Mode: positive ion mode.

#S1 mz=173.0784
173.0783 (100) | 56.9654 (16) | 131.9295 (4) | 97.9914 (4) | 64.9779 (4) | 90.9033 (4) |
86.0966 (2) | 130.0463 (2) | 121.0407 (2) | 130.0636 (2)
Unassigned. Retention 64.4 min.

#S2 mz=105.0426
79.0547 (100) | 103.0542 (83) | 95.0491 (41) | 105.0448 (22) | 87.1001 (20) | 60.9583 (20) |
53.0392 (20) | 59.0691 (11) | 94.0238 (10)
No annotation. Retention 64.4 min.

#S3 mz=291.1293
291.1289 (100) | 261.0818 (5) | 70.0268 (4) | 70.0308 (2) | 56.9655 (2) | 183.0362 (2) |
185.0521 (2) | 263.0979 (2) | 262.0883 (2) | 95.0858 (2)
The ion is C20H20P+. Retention 64.5 min.

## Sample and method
Mass spectrometer: Q Exactive Plus
Run type: blank
Data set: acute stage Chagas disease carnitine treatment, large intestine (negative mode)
